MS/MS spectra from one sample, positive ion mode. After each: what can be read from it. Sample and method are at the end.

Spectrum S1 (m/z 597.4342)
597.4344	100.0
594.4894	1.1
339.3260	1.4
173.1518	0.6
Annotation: Ion formula probably C32H62NaO8+. Another ion of the same compound would help confirm this. RT = 522 s

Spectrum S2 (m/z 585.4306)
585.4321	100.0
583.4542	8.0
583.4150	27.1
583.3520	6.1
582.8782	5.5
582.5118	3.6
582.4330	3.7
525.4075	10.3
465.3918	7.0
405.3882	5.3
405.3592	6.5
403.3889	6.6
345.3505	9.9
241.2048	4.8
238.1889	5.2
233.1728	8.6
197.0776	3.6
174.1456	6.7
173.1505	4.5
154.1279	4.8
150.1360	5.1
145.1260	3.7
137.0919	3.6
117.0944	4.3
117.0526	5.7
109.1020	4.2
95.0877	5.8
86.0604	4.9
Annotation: Ion formula probably C40H57O3+. A better scan would help confirm this. RT = 525 s

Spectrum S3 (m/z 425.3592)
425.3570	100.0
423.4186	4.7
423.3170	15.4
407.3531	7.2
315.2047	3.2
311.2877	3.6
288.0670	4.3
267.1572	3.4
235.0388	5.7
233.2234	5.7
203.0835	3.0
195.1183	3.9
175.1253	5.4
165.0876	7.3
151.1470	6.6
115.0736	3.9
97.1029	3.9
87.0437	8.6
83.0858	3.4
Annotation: Fragments with one fitting formula: 151.1470 C11H19+, 87.0437 C4H7O2+, 83.0858 C6H11+. No confident formula. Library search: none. RT = 515 s

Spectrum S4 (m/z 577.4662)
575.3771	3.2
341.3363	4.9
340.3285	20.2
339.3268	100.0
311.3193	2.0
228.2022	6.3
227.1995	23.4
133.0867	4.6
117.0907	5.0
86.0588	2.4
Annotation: Ion formula probably C32H65O8+. A better scan would help confirm this. Estimated probability 0.81. RT = 519 s.
Peak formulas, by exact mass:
- 339.3268: C22H43O2+
- 227.1995: C14H27O2+
- 117.0907: C6H13O2+
Chance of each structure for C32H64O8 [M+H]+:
- CCCCCCCCCCCCCCCCCC(=O)OCCCCOCCOCCOCCOCCOCCO: 0.10
- CCCCCCCCC=CCCCCCCCCOCCOCCOCCOCCOCCOCCOCCO: 0.03
- none of these: 0.87

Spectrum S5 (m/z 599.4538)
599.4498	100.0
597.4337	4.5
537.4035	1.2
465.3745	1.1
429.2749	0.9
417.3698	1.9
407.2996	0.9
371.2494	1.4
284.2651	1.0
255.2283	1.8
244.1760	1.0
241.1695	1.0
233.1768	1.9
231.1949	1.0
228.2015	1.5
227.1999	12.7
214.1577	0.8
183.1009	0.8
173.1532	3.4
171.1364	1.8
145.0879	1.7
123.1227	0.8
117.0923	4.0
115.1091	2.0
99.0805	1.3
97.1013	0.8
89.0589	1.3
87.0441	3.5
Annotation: Ion formula probably C34H63O8+. A better scan would help confirm this. Estimated probability 0.78. RT = 518 s.
Peak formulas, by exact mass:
- 599.4498: C34H63O8+ (precursor)
- 465.3745: C32H49O2+ loss of C2H14O6
- 417.3698: C28H49O2+ loss of C6H14O6
- 407.2996: C21H43O7+ loss of C13H20O
- 231.1949: C13H27O3+
- 227.1999: C14H27O2+
- 183.1009: C10H15O3+
- 173.1532: C10H21O2+
- 99.0805: C6H11O+
- 97.1013: C7H13+
- 87.0441: C4H7O2+

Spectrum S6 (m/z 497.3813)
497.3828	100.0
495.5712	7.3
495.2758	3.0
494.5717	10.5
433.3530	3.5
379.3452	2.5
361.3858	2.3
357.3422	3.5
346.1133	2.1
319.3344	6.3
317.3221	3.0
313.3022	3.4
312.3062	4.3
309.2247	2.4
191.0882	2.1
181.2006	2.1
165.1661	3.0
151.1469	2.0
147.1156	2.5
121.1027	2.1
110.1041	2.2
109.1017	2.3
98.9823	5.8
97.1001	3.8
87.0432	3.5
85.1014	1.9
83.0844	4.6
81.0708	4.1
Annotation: Fragments with one fitting formula: 109.1017 C8H13+, 97.1001 C7H13+, 87.0432 C4H7O2+, 85.1014 C6H13+, 83.0844 C6H11+. No confident formula. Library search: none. RT = 519 s

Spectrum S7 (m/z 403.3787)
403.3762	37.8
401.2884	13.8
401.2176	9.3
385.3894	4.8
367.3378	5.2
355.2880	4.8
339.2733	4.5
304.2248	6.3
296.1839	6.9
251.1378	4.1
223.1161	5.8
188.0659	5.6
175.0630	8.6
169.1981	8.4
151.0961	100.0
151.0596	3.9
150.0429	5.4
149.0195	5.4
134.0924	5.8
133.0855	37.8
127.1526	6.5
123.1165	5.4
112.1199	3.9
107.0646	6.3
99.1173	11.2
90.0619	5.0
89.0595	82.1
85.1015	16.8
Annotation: Tentatively 2-[2-(2-octadecoxyethoxy)ethoxy]ethanol, CCCCCCCCCCCCCCCCCCOCCOCCOCCO or a related isomer (C24H50O4, [M+H]+). Class: Organooxygen compounds. Estimated probability 0.64. RT = 514 s.
Peak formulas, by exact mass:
- 403.3762: C24H51O4+ (precursor)
- 151.0961: C6H15O4+
- 123.1165: C9H15+
- 99.1173: C7H15+
- 85.1015: C6H13+
Chance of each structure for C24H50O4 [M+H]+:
- 2-[2-(2-octadecoxyethoxy)ethoxy]ethanol, CCCCCCCCCCCCCCCCCCOCCOCCOCCO: 0.64
- none of these: 0.36

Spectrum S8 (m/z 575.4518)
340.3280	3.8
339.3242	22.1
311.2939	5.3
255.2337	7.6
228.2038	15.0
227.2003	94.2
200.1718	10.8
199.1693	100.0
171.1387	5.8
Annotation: [M+H]+ of C32H62O8; probably CCCCCCCCCCCC(=O)OCCOCCOCCOCCOCCOC(=O)CCCCCCCCC or a near isomer. Class: Glycerolipids. Estimated probability 0.71. RT = 522 s.
Peak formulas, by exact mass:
- 339.3242: C22H43O2+
- 311.2939: C20H39O2+
- 227.2003: C14H27O2+
- 199.1693: C12H23O2+
- 171.1387: C10H19O2+
Chance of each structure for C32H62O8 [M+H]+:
- CCCCCCCCCCCC(=O)OCCOCCOCCOCCOCCOC(=O)CCCCCCCCC: 0.71
- none of these: 0.29

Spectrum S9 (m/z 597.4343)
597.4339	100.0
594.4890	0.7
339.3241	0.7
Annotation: Ion formula probably C32H62NaO8+. Another ion of the same compound would help confirm this. RT = 523 s

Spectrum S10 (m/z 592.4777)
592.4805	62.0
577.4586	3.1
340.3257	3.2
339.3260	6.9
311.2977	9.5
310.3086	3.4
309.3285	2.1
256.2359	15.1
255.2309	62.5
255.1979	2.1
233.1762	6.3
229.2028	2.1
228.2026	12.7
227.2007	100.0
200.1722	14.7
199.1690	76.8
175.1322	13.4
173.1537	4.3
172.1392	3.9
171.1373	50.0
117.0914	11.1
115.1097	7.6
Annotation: Ion formula probably C32H66NO8+. Another ion of the same compound would help confirm this. Estimated probability 0.89. RT = 524 s.
Peak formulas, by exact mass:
- 592.4805: C32H66NO8+ (precursor)
- 339.3260: C22H43O2+
- 255.2309: C16H31O2+
- 227.2007: C14H27O2+
- 199.1690: C12H23O2+
- 175.1322: C9H19O3+
- 173.1537: C10H21O2+
- 171.1373: C10H19O2+
- 117.0914: C6H13O2+

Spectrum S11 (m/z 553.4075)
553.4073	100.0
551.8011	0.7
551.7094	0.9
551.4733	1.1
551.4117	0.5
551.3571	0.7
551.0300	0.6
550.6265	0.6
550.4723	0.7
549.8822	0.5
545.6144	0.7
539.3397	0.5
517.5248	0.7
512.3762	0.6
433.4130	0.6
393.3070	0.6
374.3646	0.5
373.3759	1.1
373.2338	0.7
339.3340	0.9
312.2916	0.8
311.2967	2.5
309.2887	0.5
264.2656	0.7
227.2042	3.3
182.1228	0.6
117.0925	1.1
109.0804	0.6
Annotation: Ion formula C30H58NaO7+; adduct and structure open. Another ion of the same compound would help confirm this. RT = 526 s

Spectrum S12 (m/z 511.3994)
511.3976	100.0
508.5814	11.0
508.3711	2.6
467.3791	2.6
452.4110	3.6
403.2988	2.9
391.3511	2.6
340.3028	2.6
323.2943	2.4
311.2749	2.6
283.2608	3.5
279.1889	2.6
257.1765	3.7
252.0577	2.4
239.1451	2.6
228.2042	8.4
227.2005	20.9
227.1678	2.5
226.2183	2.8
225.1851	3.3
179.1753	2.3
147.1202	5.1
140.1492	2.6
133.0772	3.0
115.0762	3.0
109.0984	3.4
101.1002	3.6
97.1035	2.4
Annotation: Ion formula probably C28H56NaO6+. A better scan would help confirm this. RT = 523 s

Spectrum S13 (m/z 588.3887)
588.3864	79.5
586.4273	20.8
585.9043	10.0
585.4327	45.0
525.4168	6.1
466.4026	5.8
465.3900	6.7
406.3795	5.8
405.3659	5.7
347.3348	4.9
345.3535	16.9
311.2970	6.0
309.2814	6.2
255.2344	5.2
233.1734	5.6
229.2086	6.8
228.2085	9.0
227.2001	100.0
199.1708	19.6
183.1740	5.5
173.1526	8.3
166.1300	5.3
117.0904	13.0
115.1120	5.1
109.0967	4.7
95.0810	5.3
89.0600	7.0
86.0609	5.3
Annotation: Fragments with one fitting formula: 115.1120 C7H15O+, 89.0600 C4H9O2+. No confident formula. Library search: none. RT = 517 s

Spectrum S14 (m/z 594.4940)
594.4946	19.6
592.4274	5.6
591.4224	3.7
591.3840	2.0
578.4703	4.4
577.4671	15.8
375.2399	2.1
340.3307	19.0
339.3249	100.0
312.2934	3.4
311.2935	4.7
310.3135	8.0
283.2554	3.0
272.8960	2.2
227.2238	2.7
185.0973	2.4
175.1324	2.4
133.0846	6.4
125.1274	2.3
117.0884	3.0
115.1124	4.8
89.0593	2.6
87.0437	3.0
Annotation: Likely formula C32H64O8 ([M+NH4]+, ion C32H68NO8+). Some main peaks are unassigned, so the spectrum may be mixed. RT = 519 s

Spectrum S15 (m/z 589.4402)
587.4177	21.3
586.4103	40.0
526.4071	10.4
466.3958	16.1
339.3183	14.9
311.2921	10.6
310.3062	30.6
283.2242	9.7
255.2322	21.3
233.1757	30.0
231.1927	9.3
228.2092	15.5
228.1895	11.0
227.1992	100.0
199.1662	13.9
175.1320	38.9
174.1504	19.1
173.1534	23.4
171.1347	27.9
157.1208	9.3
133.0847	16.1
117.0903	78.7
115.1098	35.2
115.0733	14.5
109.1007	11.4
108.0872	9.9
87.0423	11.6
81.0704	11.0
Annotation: Fragments with one fitting formula: 109.1007 C8H13+, 81.0704 C6H9+. No confident formula. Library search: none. RT = 518 s

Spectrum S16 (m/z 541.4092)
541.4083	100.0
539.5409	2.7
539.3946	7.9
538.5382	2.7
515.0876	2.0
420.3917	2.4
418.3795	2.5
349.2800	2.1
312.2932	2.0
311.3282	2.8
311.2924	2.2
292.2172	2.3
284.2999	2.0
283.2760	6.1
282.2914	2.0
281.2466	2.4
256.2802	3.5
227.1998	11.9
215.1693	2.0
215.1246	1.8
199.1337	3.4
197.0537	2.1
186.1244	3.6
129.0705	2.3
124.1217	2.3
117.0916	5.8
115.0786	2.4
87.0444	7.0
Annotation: Fragments with one fitting formula: 129.0705 C10H9+, 117.0916 C6H13O2+, 87.0444 C4H7O2+. No confident formula. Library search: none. RT = 517 s

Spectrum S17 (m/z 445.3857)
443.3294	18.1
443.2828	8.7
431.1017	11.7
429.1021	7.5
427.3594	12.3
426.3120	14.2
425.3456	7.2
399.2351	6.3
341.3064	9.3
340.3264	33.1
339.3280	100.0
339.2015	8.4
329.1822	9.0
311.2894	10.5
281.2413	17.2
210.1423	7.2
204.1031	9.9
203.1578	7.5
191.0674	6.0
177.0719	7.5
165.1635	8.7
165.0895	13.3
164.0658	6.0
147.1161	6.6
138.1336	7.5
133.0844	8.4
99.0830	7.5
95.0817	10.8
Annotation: Ion formula probably C26H53O5+. A better scan would help confirm this. RT = 524 s

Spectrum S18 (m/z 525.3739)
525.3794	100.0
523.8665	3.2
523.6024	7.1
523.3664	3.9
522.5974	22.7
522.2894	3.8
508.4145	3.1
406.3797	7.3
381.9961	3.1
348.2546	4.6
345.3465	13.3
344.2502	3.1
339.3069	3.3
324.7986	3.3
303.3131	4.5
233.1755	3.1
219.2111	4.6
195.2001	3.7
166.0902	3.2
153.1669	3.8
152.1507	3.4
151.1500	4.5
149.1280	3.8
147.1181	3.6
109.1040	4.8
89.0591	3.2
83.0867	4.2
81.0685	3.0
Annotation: Fragments with one fitting formula: 149.1280 C6H17N2O2+, 89.0591 C4H9O2+. No confident formula. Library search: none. RT = 514 s

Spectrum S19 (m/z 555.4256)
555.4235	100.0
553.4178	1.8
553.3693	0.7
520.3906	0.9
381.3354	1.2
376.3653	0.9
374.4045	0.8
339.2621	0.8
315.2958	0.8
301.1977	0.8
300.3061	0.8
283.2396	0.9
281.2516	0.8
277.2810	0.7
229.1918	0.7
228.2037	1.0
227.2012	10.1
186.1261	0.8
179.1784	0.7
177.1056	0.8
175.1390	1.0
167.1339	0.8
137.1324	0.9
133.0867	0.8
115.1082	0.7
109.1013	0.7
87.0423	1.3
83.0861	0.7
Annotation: Tentatively CCCCCCCCCCCC(=O)OCCOCCOCCOCCOCCOCCCCCCCC or a related isomer (C30H60O7, [M+Na]+). A better scan would help confirm this. Estimated probability 0.61. RT = 521 s.
Peak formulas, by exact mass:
- 555.4235: C30H60NaO7+ (precursor)
- 301.1977: C14H30NaO5+
- 227.2012: C14H27O2+
- 179.1784: C13H23+
- 137.1324: C10H17+
- 109.1013: C8H13+
- 83.0861: C6H11+
Chance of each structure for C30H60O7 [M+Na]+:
- CCCCCCCCCCCC(=O)OCCOCCOCCOCCOCCOCCCCCCCC: 0.61
- none of these: 0.39

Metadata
Organism or sample type: Homo sapiens
Mass spectrometer: maXis
Study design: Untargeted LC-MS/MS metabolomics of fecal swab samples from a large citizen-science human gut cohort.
Clinical group: unhealthy (not otherwise specified)
Extract: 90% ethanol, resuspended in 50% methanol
Material: feces
Dataset: AmericanGut3K dataset
Keywords: Fecal
